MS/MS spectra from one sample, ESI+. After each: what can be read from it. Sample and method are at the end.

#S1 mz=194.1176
58.0658 <32> [C3H8N+]
109.0260 <4>
135.0441 <83> [C8H7O2+ (loss of C3H9N)]
141.9706 <11>
170.9734 <18>
170.9976 <5>
194.1172 <100> [precursor]
Interpretation: Tentatively (4-carboxyphenyl)methyl-trimethylazanium, C[N+](C)(C)Cc1ccc(C(=O)O)cc1 (C11H16NO2, [M]+). Confidence 0.55. It comes off at 7.4 min.
Candidates for C11H16NO2 [M]+, with the chance of each: 0.55 (4-carboxyphenyl)methyl-trimethylazanium, C[N+](C)(C)Cc1ccc(C(=O)O)cc1; 0.06 (3-carboxyphenyl)methyl-trimethylazanium, C[N+](C)(C)Cc1cccc(C(=O)O)c1; 0.39 other

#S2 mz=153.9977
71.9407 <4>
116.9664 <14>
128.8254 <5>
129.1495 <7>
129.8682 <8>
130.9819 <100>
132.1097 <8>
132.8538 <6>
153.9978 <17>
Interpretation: Reads as inorganic or metal-containing ion. Confidence 0.80. It comes off at 7.3 min.

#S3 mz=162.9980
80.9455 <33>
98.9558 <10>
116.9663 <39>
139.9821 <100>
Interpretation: Reads as inorganic or metal-containing ion. Confidence 0.80. It comes off at 7.3 min.

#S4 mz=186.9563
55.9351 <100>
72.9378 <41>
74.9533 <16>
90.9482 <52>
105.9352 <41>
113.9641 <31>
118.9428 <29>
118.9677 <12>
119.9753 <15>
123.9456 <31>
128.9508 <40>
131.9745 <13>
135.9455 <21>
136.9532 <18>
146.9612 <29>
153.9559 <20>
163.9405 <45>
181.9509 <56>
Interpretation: Reads as inorganic or metal-containing ion. Confidence 0.80. It comes off at 7.3 min.

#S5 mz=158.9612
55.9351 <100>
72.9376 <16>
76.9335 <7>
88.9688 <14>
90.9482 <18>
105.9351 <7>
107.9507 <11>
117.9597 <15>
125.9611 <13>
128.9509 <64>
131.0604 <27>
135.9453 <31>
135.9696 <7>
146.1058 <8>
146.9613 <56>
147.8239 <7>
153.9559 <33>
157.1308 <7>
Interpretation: Reads as inorganic or metal-containing ion. Confidence 0.80. It comes off at 7.4 min.

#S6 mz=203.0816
167.8479 <5>
168.8994 <9>
169.9755 <17>
171.0554 <100> [C10H7N2O+ (loss of CH4O)]
172.1440 <15>
173.8485 <4>
203.0820 <48> [precursor]
Interpretation: C11H11N2O2+; most likely C11H10N2O2 as [M+H]+. No structure assigned. Confidence 0.77. It comes off at 7.5 min.

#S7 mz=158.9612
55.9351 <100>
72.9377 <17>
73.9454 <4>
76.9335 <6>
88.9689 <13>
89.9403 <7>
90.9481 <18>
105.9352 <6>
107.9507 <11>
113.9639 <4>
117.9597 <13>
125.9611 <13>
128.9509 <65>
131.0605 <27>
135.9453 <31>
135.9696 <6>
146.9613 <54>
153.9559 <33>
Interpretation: Reads as inorganic or metal-containing ion. Confidence 0.80. It comes off at 7.3 min.

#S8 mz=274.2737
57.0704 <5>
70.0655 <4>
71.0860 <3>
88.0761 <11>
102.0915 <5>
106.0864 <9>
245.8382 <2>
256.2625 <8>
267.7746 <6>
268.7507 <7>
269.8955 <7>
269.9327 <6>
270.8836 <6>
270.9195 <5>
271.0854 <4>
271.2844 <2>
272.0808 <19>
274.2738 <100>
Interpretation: The ion is C16H36NO2+. It comes off at 7.3 min.

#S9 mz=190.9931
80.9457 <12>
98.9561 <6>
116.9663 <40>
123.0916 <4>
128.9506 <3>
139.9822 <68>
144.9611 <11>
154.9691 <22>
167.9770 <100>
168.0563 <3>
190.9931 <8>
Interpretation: Reads as inorganic or metal-containing ion. Confidence 0.80. It comes off at 7.3 min.

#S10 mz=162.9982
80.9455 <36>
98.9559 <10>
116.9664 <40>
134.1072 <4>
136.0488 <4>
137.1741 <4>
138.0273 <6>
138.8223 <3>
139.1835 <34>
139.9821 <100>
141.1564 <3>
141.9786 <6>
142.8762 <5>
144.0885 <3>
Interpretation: Reads as inorganic or metal-containing ion. Confidence 0.80. It comes off at 7.4 min.

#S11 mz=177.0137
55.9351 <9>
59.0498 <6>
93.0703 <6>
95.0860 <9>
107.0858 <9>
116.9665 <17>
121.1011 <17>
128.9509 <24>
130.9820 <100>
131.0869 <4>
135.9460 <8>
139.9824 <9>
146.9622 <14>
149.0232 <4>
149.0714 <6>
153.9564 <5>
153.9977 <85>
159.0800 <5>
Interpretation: Reads as inorganic or metal-containing ion. A better scan would help confirm this. Confidence 0.78. It comes off at 7.3 min.

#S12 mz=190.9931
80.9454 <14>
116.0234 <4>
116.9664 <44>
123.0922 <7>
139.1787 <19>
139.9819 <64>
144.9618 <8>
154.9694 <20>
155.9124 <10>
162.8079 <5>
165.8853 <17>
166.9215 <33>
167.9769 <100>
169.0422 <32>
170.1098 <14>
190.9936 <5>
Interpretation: Reads as inorganic or metal-containing ion. Confidence 0.80. It comes off at 7.4 min.

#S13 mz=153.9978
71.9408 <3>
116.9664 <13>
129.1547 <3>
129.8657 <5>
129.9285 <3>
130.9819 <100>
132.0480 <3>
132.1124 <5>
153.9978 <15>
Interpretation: Reads as inorganic or metal-containing ion. Confidence 0.80. It comes off at 7.4 min.

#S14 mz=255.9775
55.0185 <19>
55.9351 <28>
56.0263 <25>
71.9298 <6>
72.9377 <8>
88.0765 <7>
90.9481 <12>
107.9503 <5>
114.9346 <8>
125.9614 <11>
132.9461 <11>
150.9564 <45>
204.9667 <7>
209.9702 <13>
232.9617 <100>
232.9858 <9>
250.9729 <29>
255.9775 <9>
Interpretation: Reads as inorganic or metal-containing ion. Confidence 0.80. It comes off at 7.4 min.

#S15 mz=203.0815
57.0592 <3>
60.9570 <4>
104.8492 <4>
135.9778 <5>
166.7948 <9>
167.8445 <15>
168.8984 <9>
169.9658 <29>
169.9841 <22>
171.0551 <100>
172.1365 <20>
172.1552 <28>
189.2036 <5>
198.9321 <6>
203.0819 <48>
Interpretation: The ion is C11H11N2O2+. A better scan would help confirm this. It comes off at 7.4 min.

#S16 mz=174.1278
54.0685 <1>
105.9344 <2>
118.0650 <7> [C8H8N+ (loss of C4H8)]
129.9533 <2>
130.9490 <2>
132.0810 <25> [C9H10N+ (loss of C3H6)]
144.0810 <3> [C10H10N+ (loss of C2H6)]
145.0886 <5> [C10H11N+•]
146.0795 <4>
148.9767 <4>
158.0961 <3> [C11H12N+ (loss of CH4)]
159.1044 <7> [C11H13N+•]
169.1613 <3>
170.8302 <5>
171.9156 <7>
174.1277 <100> [precursor]
Interpretation: [M+H]+ of C12H15N, probably 2,2,4-Trimethyl-1,2-dihydroquinoline, CC1=CC(C)(C)Nc2ccccc21. Confidence 0.87. It comes off at 7.4 min.
Candidates for C12H15N [M+H]+, with the chance of each: 0.87 2,2,4-Trimethyl-1,2-dihydroquinoline, CC1=CC(C)(C)Nc2ccccc21; 0.13 other

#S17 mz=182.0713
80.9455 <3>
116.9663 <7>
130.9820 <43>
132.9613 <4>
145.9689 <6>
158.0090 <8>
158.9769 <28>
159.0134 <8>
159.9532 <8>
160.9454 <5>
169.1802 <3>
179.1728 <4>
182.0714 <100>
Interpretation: Reads as inorganic or metal-containing ion. A better scan would help confirm this. Confidence 0.78. It comes off at 7.3 min.

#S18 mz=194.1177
51.9769 <6>
56.9451 <5>
58.0657 <33> [C3H8N+]
88.1041 <6>
135.0441 <100> [C8H7O2+ (loss of C3H9N)]
140.9771 <8>
141.9698 <13>
169.8918 <8>
194.1174 <98> [precursor]
Interpretation: C11H16NO2+; most likely C11H15NO2 as [M+H]+. No structure assigned. A better scan would help confirm this. Confidence 0.86. It comes off at 7.4 min.
Candidates for C11H15NO2 [M+H]+, with the chance of each: 0.12 1,3-Benzodioxolylbutanamine, CCC(N)Cc1ccc2c(c1)OCO2; 0.88 other

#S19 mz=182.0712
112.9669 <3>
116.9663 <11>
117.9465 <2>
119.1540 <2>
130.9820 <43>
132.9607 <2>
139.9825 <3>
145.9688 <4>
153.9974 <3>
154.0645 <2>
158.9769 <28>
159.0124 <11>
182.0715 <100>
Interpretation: Reads as inorganic or metal-containing ion. Confidence 0.80. It comes off at 7.5 min.

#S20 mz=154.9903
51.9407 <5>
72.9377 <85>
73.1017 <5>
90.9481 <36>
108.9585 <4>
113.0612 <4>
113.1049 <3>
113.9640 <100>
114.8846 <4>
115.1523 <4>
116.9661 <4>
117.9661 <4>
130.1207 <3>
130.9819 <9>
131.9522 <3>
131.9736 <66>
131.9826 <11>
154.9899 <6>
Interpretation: Reads as inorganic or metal-containing ion. Confidence 0.80. It comes off at 7.4 min.

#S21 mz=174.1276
96.9382 <2>
118.0650 <7> [C8H8N+ (loss of C4H8)]
128.9506 <3>
131.0737 <2>
132.0807 <24> [C9H10N+ (loss of C3H6)]
132.8218 <3>
136.0288 <3>
144.0805 <3> [C10H10N+ (loss of C2H6)]
145.0885 <5> [C10H11N+•]
146.0792 <5>
146.0959 <2> [C10H12N+ (loss of C2H4)]
148.9766 <3>
158.0965 <4> [C11H12N+ (loss of CH4)]
159.1044 <6> [C11H13N+•]
168.0987 <2>
170.8218 <4>
171.9214 <7>
174.1277 <100> [precursor]
Interpretation: [M+H]+ of C12H15N, probably 2,2,4-Trimethyl-1,2-dihydroquinoline, CC1=CC(C)(C)Nc2ccccc21. Confidence 0.86. It comes off at 7.3 min.
Candidates for C12H15N [M+H]+, with the chance of each: 0.86 2,2,4-Trimethyl-1,2-dihydroquinoline, CC1=CC(C)(C)Nc2ccccc21; 0.14 other

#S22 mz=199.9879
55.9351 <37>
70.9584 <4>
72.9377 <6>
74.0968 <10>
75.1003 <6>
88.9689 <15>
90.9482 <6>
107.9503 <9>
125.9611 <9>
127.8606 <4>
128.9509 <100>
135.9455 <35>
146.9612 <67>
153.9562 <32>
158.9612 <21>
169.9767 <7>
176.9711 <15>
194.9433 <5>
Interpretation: Reads as inorganic or metal-containing ion. Confidence 0.80. It comes off at 7.4 min.

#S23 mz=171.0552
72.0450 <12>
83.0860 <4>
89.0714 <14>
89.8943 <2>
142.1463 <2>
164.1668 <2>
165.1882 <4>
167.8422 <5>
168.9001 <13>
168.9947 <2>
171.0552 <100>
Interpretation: The ion is C10H7N2O+. Possibly formed in the source. It comes off at 7.5 min.

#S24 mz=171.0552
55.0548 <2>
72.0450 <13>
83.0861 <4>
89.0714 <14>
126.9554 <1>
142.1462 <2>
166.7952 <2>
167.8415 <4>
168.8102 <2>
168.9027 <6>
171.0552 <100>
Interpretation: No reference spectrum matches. No formula scored well. It comes off at 7.4 min.

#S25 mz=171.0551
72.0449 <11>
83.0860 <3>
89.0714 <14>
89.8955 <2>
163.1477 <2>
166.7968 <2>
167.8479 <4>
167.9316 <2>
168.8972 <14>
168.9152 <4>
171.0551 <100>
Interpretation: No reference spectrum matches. No formula scored well. It comes off at 7.3 min.

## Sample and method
Mass spectrometer: Q Exactive HF
Run type: blank
Project: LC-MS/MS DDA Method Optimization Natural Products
